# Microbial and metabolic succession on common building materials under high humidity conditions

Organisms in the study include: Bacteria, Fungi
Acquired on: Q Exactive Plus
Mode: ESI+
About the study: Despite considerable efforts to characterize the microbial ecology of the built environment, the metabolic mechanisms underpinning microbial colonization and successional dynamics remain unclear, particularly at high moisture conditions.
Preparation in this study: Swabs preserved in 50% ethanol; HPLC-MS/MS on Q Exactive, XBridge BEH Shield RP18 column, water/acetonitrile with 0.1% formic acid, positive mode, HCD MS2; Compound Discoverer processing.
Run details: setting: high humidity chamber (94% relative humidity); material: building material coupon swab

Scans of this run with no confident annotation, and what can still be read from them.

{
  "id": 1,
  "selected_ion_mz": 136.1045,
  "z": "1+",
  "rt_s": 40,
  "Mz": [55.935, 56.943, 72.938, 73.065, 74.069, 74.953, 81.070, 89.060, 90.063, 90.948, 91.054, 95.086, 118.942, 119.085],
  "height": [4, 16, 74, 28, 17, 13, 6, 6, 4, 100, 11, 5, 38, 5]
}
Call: Composition C6H15O3+; not identified further. The selected precursor is its M+1 isotope peak.

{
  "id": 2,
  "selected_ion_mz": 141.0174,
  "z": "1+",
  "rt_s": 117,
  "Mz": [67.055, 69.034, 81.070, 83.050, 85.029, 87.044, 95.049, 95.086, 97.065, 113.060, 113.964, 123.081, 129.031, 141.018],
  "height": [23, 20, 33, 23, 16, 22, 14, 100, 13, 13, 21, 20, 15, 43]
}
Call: Tentative composition C6H5O4+. Some main peaks are unassigned, so the spectrum may be mixed.

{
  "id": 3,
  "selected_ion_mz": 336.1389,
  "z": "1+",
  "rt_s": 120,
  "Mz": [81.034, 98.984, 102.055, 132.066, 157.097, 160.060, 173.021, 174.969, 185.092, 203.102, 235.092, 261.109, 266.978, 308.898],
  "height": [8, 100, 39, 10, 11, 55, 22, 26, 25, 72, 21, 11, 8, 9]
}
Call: Composition C12H22N3O8+; not identified further. Likely class: Carboxylic acids and derivatives. Confidence 1.00.
Annotated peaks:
- 261.109 C10H17N2O6+
- 235.092 C8H15N2O6+
- 203.102 C8H15N2O4+
- 185.092 C8H13N2O3+
- 160.060 C6H10NO4+
- 157.097 C7H13N2O2+
- 132.066 C5H10NO3+
- 102.055 C4H8NO2+
- 81.034 C5H5O+

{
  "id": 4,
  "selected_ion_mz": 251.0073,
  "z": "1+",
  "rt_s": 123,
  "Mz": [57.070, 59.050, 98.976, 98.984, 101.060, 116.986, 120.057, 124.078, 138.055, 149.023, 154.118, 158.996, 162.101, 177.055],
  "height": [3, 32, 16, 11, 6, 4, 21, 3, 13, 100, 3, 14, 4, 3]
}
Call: Candidate ion formulas, none certain: C10H9ClNaO4+ (score 0.11, explains 65%). Low-mass fragments fit 59.050 C3H7O+.

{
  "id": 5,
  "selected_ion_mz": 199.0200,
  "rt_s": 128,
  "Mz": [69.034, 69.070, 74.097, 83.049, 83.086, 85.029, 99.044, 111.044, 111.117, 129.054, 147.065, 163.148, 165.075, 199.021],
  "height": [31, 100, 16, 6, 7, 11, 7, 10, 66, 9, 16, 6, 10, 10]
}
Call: Tentative composition C6H8NaO6+. This ion alone may not settle the call. Some main peaks are unassigned, so the spectrum may be mixed.

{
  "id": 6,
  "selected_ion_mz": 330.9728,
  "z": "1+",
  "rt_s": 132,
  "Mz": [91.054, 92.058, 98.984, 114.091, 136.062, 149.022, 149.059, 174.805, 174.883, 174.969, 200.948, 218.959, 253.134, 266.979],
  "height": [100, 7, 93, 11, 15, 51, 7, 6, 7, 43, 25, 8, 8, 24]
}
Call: Low-mass fragments fit 114.091 C6H12NO+, 91.054 C7H7+. Possible markers: 91.054 (benzyl or tropylium).

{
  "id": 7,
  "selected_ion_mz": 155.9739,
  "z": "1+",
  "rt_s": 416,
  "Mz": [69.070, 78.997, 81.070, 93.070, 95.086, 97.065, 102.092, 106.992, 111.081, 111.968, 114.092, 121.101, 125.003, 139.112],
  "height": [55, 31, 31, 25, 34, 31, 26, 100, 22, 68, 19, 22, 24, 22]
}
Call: No annotation.

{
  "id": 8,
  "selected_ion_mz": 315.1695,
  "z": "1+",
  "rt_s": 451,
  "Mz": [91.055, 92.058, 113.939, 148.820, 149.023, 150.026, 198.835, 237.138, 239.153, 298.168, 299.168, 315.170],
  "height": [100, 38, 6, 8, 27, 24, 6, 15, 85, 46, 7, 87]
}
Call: Tentative composition C18H23N2O3+. Confidence 0.68.
Annotated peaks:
- 315.170 precursor
- 298.168 C18H22N2O2+•
- 239.153 C16H19N2+
- 237.138 C16H17N2+
- 149.023 C8H5O3+
- 91.055 C7H7+
